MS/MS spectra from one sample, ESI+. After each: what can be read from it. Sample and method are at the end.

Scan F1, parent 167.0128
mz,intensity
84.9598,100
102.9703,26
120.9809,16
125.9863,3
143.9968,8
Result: Likely inorganic or metal-containing ion. Confidence 0.80. RT 147 s.

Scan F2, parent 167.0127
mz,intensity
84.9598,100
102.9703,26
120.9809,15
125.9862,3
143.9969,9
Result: Likely inorganic or metal-containing ion. Confidence 0.80. RT 140 s.

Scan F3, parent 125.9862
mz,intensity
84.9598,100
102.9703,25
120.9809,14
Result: Probably not a sample metabolite as such: calcium adduct ion, CaC3H4NO2+. Confidence 0.65. RT 147 s.

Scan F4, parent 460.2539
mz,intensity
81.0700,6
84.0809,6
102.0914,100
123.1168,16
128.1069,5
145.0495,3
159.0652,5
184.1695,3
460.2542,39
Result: Best ion formula, uncertain: C22H38NO9+. This scan alone may not settle the call. Confidence 0.75. RT 141 s.
Peak assignments: 81.0700 C6H9+; 84.0809 C5H10N+; 102.0914 C5H12NO+; 123.1168 C9H15+; 128.1069 C7H14NO+; 159.0652 C7H11O4+; 460.2542 precursor

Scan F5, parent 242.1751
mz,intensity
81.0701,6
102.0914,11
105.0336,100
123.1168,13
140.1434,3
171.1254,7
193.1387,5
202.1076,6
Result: Best ion formula, uncertain: C13H24NO3+. This scan alone may not settle the call. Confidence 0.74. RT 130 s.
Peak assignments: 81.0701 C6H9+; 105.0336 C7H5O+; 123.1168 C9H15+

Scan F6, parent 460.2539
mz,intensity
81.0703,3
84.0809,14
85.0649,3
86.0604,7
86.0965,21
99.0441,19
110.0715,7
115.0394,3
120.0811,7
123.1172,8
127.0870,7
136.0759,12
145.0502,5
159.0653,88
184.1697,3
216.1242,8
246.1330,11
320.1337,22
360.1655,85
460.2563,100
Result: Likely formula C22H37NO9 ([M+H]+, ion C22H38NO9+). This scan alone may not settle the call. Confidence 0.71. RT 135 s.
Peak assignments: 84.0809 C5H10N+; 86.0604 C4H8NO+; 86.0965 C5H12N+; 99.0441 C5H7O2+; 120.0811 C8H10N+; 123.1172 C9H15+; 136.0759 C8H10NO+; 145.0502 C6H9O4+; 159.0653 C7H11O4+; 246.1330 C11H20NO5+; 320.1337 C13H22NO8+; 360.1655 C16H26NO8+; 460.2563 precursor
Chance of each structure for C22H37NO9 [M+H]+: COC(=O)CCC(=O)OC1CC(C)(C)N(CCOC(=O)CCC(=O)OCCO)C(C)(C)C1 (in silico) 0.13; none of these 0.87

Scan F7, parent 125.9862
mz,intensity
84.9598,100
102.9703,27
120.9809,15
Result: Probably not a sample metabolite as such: calcium adduct ion, CaC3H4NO2+. Confidence 0.65. RT 139 s.

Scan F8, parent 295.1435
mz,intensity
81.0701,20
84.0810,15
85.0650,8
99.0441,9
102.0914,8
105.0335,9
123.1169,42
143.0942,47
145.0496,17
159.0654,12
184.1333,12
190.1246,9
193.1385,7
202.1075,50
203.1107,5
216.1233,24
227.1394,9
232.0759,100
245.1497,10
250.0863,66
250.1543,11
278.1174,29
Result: [M+NH4]+ of C18H15NO2; a weak lead is Ethyl 2-cyano-3,3-diphenylacrylate, CCOC(=O)C(C#N)=C(c1ccccc1)c1ccccc1 or something close to it. Confidence 0.69. RT 132 s.
Peak assignments: 81.0701 C6H9+; 84.0810 C5H10N+; 85.0650 C5H9O+; 99.0441 C5H7O2+; 102.0914 C5H12NO+; 105.0335 C7H5O+; 232.0759 C16H10NO+; 250.0863 C16H12NO2+; 278.1174 C18H16NO2+
Chance of each structure for C18H15NO2 [M+NH4]+: Ethyl 2-cyano-3,3-diphenylacrylate, CCOC(=O)C(C#N)=C(c1ccccc1)c1ccccc1 0.33; none of these 0.67

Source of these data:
Organism or sample type: Homo sapiens
MS platform: Q Exactive
Run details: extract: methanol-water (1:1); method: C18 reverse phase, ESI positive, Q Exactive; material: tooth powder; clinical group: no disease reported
Title: phase2 1000 teeth
Tags: Teeth, Stains
